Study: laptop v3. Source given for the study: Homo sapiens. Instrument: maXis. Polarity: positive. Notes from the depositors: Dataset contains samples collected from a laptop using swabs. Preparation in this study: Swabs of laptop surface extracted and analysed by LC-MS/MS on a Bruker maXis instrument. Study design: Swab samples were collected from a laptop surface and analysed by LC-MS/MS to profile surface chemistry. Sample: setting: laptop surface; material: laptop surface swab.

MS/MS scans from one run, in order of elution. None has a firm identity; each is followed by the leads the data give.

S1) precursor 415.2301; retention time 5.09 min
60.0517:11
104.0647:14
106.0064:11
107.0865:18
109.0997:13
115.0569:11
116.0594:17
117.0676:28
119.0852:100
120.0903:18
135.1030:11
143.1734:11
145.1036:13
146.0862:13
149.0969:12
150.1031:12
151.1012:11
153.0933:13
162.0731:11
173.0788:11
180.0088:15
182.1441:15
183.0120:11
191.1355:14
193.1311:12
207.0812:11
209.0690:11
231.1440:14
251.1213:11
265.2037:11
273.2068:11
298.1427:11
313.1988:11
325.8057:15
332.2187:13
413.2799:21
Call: Low-mass fragments fit 149.0969 C10H13O+, 119.0852 C9H11+. No confident formula. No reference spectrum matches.

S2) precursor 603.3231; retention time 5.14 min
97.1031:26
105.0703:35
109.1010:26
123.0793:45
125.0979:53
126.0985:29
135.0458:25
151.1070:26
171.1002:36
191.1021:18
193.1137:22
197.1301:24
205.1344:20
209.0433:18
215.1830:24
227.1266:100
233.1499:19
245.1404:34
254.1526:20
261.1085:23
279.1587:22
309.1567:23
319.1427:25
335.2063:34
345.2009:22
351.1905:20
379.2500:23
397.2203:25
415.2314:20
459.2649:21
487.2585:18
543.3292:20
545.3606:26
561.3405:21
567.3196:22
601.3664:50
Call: Low-mass fragments fit 151.1070 C5H15N2O3+, 109.1010 C8H13+, 105.0703 C8H9+. No confident formula. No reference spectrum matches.

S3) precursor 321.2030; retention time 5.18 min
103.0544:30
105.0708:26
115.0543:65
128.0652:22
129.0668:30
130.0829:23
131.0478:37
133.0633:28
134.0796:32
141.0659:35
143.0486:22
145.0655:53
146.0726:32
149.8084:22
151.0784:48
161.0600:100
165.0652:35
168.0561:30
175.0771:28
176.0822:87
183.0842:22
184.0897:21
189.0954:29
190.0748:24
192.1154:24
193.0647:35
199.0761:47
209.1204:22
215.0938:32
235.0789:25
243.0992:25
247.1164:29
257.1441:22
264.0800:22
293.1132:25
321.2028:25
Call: Low-mass fragments fit 115.0543 C9H7+, 105.0708 C8H9+, 103.0544 C8H7+. No confident formula. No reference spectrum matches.

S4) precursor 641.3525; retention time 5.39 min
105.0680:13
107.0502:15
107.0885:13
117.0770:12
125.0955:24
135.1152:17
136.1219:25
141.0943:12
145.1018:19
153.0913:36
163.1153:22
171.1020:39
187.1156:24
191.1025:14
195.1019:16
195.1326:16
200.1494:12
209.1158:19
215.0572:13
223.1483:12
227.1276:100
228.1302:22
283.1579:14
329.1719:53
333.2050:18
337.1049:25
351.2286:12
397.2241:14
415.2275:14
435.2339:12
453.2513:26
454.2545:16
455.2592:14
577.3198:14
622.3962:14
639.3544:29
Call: Best ion formula, uncertain: C33H53O12+.

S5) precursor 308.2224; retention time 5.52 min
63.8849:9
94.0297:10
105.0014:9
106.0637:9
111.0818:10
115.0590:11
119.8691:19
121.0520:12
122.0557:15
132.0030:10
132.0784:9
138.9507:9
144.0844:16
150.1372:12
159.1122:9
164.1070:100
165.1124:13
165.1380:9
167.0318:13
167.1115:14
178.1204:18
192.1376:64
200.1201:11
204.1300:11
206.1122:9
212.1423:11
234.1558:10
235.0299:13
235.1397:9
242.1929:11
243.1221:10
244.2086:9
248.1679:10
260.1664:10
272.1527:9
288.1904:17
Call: Ion C18H30NO3+, likely [M+H]+ of C18H29NO3; structure open. Much of the strong signal is not assigned to this ion.

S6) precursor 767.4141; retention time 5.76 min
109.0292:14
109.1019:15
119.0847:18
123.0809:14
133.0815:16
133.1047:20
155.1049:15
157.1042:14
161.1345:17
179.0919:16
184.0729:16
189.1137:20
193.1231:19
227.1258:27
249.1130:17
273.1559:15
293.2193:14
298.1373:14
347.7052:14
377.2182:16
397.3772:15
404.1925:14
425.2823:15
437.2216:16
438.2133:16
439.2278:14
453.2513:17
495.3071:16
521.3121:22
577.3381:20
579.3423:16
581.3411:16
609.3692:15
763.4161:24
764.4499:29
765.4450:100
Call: Low-mass fragments fit 123.0809 C8H11O+, 119.0847 C9H11+, 109.1019 C8H13+, 109.0292 C6H5O2+. No confident formula. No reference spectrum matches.

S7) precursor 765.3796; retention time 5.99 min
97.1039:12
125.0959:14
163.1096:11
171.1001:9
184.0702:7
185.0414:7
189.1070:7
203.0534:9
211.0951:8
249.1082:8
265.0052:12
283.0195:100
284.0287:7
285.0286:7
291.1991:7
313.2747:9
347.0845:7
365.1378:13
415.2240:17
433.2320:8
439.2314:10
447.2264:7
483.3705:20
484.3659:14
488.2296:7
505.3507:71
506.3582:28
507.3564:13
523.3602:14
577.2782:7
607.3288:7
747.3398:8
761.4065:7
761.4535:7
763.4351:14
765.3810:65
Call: Likely the lipid PI 25:1;O2 (C34H63O15P, [M+Na]+).
Peak assignments: 765.3810 C34H63NaO15P+ precursor; 313.2747 C19H37O3+; 249.1082 C12H18NaO4+; 203.0534 C6H12NaO6+; 185.0414 C6H10NaO5+; 171.1001 C7H16NaO3+; 163.1096 C9H16NaO+; 125.0959 C8H13O+

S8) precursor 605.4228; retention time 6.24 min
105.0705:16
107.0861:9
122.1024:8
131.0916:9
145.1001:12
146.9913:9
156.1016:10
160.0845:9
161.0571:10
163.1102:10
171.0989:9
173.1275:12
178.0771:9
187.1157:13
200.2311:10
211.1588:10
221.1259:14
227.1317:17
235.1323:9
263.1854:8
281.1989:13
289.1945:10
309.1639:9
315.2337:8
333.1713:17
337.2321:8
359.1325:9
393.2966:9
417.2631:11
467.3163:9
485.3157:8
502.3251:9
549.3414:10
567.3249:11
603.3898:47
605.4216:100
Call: Low-mass fragments fit 107.0861 C8H11+, 105.0705 C8H9+. No confident formula. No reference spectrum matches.

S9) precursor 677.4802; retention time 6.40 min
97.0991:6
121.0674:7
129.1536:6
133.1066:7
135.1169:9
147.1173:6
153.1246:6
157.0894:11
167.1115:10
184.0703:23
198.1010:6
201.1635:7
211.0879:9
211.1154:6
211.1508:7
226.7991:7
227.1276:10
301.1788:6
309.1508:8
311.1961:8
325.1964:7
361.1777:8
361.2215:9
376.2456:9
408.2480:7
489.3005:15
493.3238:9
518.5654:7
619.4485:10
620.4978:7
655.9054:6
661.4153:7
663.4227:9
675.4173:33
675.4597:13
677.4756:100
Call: Low-mass fragments fit 147.1173 C11H15+, 135.1169 C10H15+. No confident formula. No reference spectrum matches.

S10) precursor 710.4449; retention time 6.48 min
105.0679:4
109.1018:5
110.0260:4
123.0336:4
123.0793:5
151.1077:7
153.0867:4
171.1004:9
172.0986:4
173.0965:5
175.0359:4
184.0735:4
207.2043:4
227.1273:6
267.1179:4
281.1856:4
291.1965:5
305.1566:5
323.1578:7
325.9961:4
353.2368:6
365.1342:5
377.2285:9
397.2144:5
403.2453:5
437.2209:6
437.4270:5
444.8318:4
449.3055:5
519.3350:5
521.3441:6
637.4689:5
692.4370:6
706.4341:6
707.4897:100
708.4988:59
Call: Low-mass fragments fit 151.1077 C5H15N2O3+, 109.1018 C8H13+. No confident formula. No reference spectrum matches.

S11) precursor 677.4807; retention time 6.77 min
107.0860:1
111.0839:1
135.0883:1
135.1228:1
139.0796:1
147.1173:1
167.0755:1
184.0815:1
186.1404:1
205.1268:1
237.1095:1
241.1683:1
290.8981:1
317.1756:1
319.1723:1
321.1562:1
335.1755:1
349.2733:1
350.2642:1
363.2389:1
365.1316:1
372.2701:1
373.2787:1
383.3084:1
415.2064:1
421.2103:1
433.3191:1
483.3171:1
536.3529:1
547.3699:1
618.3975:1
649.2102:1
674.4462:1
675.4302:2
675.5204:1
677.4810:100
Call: Low-mass fragments fit 147.1173 C11H15+, 107.0860 C8H11+. No confident formula. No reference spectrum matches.

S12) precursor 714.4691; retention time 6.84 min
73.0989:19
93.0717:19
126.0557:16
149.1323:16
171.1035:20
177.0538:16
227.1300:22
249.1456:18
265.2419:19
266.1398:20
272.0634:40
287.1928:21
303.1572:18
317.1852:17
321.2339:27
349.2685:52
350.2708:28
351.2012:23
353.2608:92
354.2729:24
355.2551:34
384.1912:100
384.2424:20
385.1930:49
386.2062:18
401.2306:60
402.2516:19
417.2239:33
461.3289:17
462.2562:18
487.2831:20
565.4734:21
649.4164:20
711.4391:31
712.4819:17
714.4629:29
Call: Low-mass fragments fit 149.1323 C11H17+, 126.0557 C6H8NO2+. No confident formula. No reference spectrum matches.

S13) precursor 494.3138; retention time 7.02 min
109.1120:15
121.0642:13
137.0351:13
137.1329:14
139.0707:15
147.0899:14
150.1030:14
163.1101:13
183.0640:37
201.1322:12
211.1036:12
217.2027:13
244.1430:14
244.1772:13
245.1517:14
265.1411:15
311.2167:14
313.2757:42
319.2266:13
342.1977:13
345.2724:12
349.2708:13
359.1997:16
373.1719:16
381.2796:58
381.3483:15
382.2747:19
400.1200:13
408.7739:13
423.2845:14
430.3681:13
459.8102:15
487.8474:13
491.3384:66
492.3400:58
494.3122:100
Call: Low-mass fragments fit 137.1329 C10H17+. No confident formula. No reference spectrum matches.

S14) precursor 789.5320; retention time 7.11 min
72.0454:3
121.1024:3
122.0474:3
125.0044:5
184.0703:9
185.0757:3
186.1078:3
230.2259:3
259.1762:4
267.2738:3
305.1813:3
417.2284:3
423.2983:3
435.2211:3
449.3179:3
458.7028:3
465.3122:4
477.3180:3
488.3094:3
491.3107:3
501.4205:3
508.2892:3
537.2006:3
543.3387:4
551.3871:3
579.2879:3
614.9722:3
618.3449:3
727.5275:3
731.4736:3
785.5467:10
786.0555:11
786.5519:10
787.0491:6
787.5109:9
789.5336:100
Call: Low-mass fragments fit 72.0454 C3H6NO+. No confident formula. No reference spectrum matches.

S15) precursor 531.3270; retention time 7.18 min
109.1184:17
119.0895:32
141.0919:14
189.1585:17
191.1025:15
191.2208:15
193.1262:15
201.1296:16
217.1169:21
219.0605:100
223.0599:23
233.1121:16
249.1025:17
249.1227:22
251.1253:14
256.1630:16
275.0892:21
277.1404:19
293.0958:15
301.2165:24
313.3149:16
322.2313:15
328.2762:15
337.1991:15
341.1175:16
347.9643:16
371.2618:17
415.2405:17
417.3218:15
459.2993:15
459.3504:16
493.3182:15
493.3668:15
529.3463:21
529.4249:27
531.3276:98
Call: Low-mass fragments fit 141.0919 C8H13O2+. No confident formula. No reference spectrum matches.
